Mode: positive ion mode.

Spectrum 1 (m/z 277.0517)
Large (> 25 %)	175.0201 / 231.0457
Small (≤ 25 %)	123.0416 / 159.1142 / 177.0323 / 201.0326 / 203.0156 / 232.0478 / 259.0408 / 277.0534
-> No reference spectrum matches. No confident formula. Precursor loses H2O to 259.0408, CH2O2 to 231.0457.

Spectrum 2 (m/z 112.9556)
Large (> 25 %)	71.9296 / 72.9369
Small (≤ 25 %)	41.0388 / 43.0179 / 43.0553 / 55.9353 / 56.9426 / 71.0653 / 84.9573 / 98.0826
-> Reads as inorganic or metal-containing ion. Estimated probability 0.80.

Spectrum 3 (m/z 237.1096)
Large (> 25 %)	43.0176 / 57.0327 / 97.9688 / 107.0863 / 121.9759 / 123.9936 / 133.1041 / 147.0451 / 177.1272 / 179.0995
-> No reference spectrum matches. No confident formula. By mass alone: 107.0863 C8H11+, 57.0327 C3H5O+, 43.0176 C2H3O+.

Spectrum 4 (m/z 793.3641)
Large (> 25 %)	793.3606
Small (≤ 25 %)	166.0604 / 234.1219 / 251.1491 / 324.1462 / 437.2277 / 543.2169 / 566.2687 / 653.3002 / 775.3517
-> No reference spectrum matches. No confident formula. Precursor loses H2O to 775.3517.

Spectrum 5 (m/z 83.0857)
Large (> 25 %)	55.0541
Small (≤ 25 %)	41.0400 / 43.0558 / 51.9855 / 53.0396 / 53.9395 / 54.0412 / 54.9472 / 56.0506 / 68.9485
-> Ion formula probably C6H11+. This spectrum alone may not be enough to confirm it. Estimated probability 0.78.
Fragment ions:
  55.0541 = C4H7+ (loss of C2H4)
  53.0396 = C4H5+ (loss of C2H6)

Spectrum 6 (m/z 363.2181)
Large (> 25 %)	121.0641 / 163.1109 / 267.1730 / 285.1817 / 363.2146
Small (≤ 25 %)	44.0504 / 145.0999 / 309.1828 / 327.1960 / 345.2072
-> Ion C21H31O5+, likely [M+H]+ of C21H30O5; structure open. Estimated probability 0.93.
Fragment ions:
  363.2146 = C21H31O5+ (precursor)
  345.2072 = C21H29O4+ (loss of H2O)
  327.1960 = C21H27O3+ (loss of 2 H2O)
  309.1828 = C21H25O2+ (loss of 3 H2O)
  267.1730 = C19H23O+ (loss of C2H8O4)
  163.1109 = C11H15O+
  145.0999 = C11H13+
  121.0641 = C8H9O+
Candidates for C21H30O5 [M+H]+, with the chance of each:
  CC12CCC(=O)C=C1CCC1C2C(=O)CC2(C)C1CCC2(O)C(O)CO (0.16)
  CC(=O)C1C(O)C(O)C2C3CCC4=CC(=O)CCC4(C)C3C(O)CC12C (0.03)
  CC12CCC(=O)C=C1CCC1C2C(=O)CC2(C)C(C(O)CO)CCC12O (0.03)
  not listed (0.78)

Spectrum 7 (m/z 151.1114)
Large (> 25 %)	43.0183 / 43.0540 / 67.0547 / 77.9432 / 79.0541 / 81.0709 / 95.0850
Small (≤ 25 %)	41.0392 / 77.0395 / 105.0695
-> Ion C10H15O+, likely [M+H]+ of C10H14O; structure open. Estimated probability 0.72.
Fragment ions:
  105.0695 = C8H9+ (loss of C2H6O)
  95.0850 = C7H11+ (loss of C3H4O)
  81.0709 = C6H9+ (loss of C4H6O)
  79.0541 = C6H7+ (loss of C4H8O)
  77.0395 = C6H5+ (loss of C4H10O)
  67.0547 = C5H7+ (loss of C5H8O)
  43.0540 = C3H7+
  43.0183 = C2H3O+
  41.0392 = C3H5+

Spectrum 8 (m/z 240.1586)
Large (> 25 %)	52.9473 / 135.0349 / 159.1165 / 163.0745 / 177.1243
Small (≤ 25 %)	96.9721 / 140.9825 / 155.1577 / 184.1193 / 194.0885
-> Ion formula probably C13H22NO3+. Some main peaks are unassigned, so the spectrum may be mixed.

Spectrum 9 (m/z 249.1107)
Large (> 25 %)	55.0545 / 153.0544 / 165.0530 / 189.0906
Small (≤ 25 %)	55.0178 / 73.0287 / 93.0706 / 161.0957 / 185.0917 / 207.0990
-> Ion formula probably C14H17O4+. Estimated probability 0.86.
Fragment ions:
  189.0906 = C12H13O2+ (loss of C2H4O2)
  165.0530 = C9H9O3+ (loss of C5H8O)
  161.0957 = C11H13O+ (loss of C3H4O3)
  153.0544 = C8H9O3+ (loss of C6H8O)
  93.0706 = C7H9+
  73.0287 = C3H5O2+
  55.0545 = C4H7+
  55.0178 = C3H3O+

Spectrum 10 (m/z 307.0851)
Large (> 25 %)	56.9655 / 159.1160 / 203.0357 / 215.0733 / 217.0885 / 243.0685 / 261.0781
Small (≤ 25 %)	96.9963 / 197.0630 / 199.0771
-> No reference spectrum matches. Tentative formulas, best first: C13H15N4O3S+ (85% of fragment height); C12H19O7S+ (81% of fragment height). The first would be C13H14N4O3S as [M+H]+. Assuming C13H15N4O3S+: fragments: 261.0781 C12H13N4OS+, 243.0685 C12H11N4S+, 197.0630 C10H13O2S+, 96.9963 CH5O3S+. Precursor loses CH2O2 to 261.0781, CH2O2 + H2O to 243.0685.

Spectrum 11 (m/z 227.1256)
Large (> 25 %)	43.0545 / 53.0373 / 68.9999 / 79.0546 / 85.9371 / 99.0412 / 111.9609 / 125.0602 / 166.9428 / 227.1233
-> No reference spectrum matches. No confident formula. By mass alone: 43.0545 C3H7+.

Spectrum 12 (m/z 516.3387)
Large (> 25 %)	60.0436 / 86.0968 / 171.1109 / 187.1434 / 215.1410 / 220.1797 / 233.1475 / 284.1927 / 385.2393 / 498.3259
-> Ion formula probably C24H46N5O7+. Estimated probability 0.57.
Fragment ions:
  498.3259 = C24H44N5O6+ (loss of H2O)
  284.1927 = C9H26N5O5+
  220.1797 = C13H22N3+
  187.1434 = C9H19N2O2+
  86.0968 = C5H12N+
  60.0436 = C2H6NO+
Candidates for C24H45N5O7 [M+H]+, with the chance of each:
  CCC(C)C(N)C(=O)NC(CC(C)C)C(=O)NC(C(=O)NC(C)C(=O)NC(C(=O)O)C(C)C)C(C)O (0.08)
  CCC(C)C(NC(=O)C(NC(=O)C(CC(C)C)NC(=O)C(NC(=O)CN)C(C)CC)C(C)O)C(=O)O (in silico) (0.04)
  not listed (0.88)

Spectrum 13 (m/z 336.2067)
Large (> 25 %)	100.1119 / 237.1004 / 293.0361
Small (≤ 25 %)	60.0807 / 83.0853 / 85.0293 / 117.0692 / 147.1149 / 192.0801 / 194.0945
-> Ion C21H26N3O+, likely [M+H]+ of C21H25N3O; structure open. Estimated probability 0.87.
Fragment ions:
  237.1004 = C15H13N2O+ (loss of C6H13N)
  194.0945 = C14H12N+
  192.0801 = C14H10N+
  117.0692 = C9H9+
  100.1119 = C6H14N+
  83.0853 = C6H11+
  60.0807 = C3H10N+

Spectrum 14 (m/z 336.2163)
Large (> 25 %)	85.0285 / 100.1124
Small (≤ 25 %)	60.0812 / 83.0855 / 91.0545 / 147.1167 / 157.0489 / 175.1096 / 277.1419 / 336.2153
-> Tentatively the lipid CAR 12:4 (C19H29NO4, [M+H]+). Estimated probability 0.62.
Fragment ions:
  336.2153 = C19H30NO4+ (precursor)
  277.1419 = C16H21O4+ (loss of C3H9N)
  157.0489 = C7H9O4+
  147.1167 = C11H15+
  100.1124 = C6H14N+
  91.0545 = C7H7+
  85.0285 = C4H5O2+
  83.0855 = C6H11+
  60.0812 = C3H10N+

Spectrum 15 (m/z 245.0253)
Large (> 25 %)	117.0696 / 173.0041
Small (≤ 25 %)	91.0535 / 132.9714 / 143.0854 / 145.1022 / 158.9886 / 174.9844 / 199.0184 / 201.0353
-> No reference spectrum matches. Tentative formulas, best first: C13H9O3S+ (57% of fragment height). Precursor loses CH2O2 to 199.0184.

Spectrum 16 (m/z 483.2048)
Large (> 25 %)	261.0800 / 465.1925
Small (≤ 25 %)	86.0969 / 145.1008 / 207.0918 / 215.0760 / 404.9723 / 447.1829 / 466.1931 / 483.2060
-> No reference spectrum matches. Tentative formulas, best first: C25H31N4O4S+ (83% of fragment height). Precursor loses H2O to 465.1925, 2 H2O to 447.1829. By mass alone: 145.1008 C11H13+, 86.0969 C5H12N+.

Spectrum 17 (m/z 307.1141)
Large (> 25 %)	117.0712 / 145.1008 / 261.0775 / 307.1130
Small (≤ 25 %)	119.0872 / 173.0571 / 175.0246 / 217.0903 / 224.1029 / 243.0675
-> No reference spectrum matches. No confident formula. By mass alone: 145.1008 C11H13+.

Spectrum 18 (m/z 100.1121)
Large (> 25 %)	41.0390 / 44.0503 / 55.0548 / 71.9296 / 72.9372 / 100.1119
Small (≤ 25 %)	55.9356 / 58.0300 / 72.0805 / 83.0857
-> Ion C6H14N+, likely [M+H]+ of C6H13N; structure open. Estimated probability 0.97.
Fragment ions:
  100.1119 = C6H14N+ (precursor)
  83.0857 = C6H11+ (loss of NH3)
  72.0805 = C4H10N+ (loss of C2H4)
  55.0548 = C4H7+ (loss of C2H7N)
  44.0503 = C2H6N+ (loss of C4H8)
  41.0390 = C3H5+ (loss of C3H9N)
Candidates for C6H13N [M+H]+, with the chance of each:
  CC1CCCCN1 (0.23)
  4-Methylpiperidine, CC1CCNCC1 (0.06)
  Hexamethyleneimine, C1CCCNCC1 (0.05)
  Cyclohexylamine, NC1CCCCC1 (0.05)
  not listed (0.61)

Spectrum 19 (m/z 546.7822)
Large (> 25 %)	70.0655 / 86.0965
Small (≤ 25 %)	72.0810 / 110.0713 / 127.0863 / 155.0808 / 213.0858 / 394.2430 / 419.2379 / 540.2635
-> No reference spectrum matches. No confident formula. By mass alone: 86.0965 C5H12N+, 72.0810 C4H10N+, 70.0655 C4H8N+. Often a marker: 86.0965 (leucine or isoleucine immonium), 70.0655 (proline immonium); isomers are possible.

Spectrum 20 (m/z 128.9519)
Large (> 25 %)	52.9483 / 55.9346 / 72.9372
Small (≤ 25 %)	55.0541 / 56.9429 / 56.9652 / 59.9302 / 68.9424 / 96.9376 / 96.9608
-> Reads as inorganic or metal-containing ion. Estimated probability 0.80.

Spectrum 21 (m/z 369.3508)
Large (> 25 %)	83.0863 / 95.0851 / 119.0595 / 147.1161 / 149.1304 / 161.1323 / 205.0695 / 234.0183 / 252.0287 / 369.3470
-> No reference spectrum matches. No confident formula. By mass alone: 161.1323 C12H17+, 147.1161 C11H15+, 95.0851 C7H11+, 83.0863 C6H11+.

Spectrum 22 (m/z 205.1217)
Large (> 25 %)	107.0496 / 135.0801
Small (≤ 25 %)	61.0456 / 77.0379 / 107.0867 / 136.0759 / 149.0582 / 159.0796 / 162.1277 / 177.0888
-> Ion C13H17O2+, likely [M+H]+ of C13H16O2; structure open. Estimated probability 0.81.
Fragment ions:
  159.0796 = C11H11O+ (loss of C2H6O)
  149.0582 = C9H9O2+ (loss of C4H8)
  135.0801 = C9H11O+ (loss of C4H6O)
  107.0496 = C7H7O+ (loss of C6H10O)
  77.0379 = C6H5+

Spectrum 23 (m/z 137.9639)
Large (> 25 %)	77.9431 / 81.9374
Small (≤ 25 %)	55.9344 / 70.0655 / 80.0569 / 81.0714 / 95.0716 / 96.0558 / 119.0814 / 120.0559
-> Reads as inorganic or metal-containing ion. Estimated probability 0.80.

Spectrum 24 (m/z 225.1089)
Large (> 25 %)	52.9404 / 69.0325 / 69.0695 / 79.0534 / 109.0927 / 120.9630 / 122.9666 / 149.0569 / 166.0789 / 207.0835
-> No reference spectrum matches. No confident formula. By mass alone: 69.0695 C5H9+.

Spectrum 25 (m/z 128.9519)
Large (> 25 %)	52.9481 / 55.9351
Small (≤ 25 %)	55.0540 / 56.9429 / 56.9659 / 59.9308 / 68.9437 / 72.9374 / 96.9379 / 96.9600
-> Reads as inorganic or metal-containing ion. Estimated probability 0.80.

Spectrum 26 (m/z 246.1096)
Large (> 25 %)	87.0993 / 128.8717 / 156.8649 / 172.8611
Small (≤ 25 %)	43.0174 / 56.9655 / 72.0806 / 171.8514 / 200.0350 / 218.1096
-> The ion is C12H17NNaO3+. This ion alone may not settle the call. Some main peaks are unassigned, so the spectrum may be mixed.

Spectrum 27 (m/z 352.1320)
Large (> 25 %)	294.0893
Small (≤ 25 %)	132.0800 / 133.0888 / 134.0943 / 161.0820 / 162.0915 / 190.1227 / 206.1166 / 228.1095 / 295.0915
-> Ion formula probably C16H22N3O4S+. Estimated probability 0.56.
Fragment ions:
  294.0893 = C13H16N3O3S+ (loss of C3H6O)
  206.1166 = C12H16NO2+
  190.1227 = C12H16NO+
  162.0915 = C10H12NO+
  132.0800 = C9H10N+

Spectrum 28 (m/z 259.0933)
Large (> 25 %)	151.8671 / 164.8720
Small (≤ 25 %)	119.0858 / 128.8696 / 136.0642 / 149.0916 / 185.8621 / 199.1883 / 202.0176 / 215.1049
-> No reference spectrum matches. No confident formula. By mass alone: 119.0858 C9H11+.

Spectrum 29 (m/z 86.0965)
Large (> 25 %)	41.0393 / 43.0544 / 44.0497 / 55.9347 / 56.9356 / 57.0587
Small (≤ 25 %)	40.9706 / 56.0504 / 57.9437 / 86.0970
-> Ion formula probably C5H12N+. Estimated probability 0.68.
Fragment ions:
  86.0970 = C5H12N+ (precursor)
  56.0504 = C3H6N+ (loss of C2H6)
  44.0497 = C2H6N+ (loss of C3H6)
  43.0544 = C3H7+ (loss of C2H5N)
  41.0393 = C3H5+ (loss of C2H7N)

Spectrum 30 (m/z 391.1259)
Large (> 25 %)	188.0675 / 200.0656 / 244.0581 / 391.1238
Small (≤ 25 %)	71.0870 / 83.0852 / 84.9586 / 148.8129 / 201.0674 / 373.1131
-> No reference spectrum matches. Tentative formulas, best first: C20H20N2NaO5+ (83% of fragment height). Precursor loses H2O to 373.1131. By mass alone: 83.0852 C6H11+.

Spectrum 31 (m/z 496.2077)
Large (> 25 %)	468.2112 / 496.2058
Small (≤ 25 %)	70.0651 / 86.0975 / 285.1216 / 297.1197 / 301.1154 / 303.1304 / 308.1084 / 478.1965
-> Ion formula probably C26H30N3O7+. Estimated probability 0.81.
Fragment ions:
  496.2058 = C26H30N3O7+ (precursor)
  478.1965 = C26H28N3O6+ (loss of H2O)
  468.2112 = C25H30N3O6+ (loss of CO)
  303.1304 = C13H21NO7+•
  285.1216 = C16H17N2O3+
  70.0651 = C4H8N+

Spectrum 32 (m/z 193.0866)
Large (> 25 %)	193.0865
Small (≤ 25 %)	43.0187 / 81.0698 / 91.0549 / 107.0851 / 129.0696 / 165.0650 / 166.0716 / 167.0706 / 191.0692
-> Ion formula probably C11H13O3+. Estimated probability 0.55.
Fragment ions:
  193.0865 = C11H13O3+ (precursor)
  167.0706 = C9H11O3+ (loss of C2H2)
  129.0696 = C10H9+ (loss of CH2O2 + H2O)
  107.0851 = C8H11+ (loss of C3H2O3)
  91.0549 = C7H7+
  81.0698 = C6H9+
  43.0187 = C2H3O+

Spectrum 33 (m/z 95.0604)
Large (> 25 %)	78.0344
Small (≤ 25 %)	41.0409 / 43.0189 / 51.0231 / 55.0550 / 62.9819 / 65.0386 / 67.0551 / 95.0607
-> Likely 2-Aminopyridine, Nc1ccccn1 (C5H6N2, [M+H]+). Class: Pyridines and derivatives. Estimated probability 0.75.
Fragment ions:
  95.0607 = C5H7N2+ (precursor)
  78.0344 = C5H4N+ (loss of NH3)
  55.0550 = C4H7+ (loss of CN2)
  51.0231 = C4H3+ (loss of CH4N2)
Candidates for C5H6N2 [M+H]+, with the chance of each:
  2-Aminopyridine, Nc1ccccn1 (0.75)
  4-aminopyridine, N=c1cc[nH]cc1 (0.14)
  not listed (0.11)

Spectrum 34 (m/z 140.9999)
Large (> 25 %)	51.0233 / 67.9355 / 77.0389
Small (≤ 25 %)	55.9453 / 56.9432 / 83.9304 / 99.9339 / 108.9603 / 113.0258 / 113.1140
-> Likely Benzenesulfonic acid, O=S(=O)(O)c1ccccc1 (C6H6O3S, [M+H-H2O]+). Estimated probability 0.72.
Fragment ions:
  77.0389 = C6H5+ phenyl
  51.0233 = C4H3+ (loss of C2H2O2S)
Candidates, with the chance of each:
  Benzenesulfonic acid, O=S(=O)(O)c1ccccc1 as [M+H-H2O]+ (0.72)
  oxo(phenoxy)sulfanium, O=[S+]Oc1ccccc1 as [M]+ (0.16)
  not listed (0.12)

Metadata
Organism or sample type: Homo sapiens
Acquired on: 6545 Q-TOF LC/MS
Project: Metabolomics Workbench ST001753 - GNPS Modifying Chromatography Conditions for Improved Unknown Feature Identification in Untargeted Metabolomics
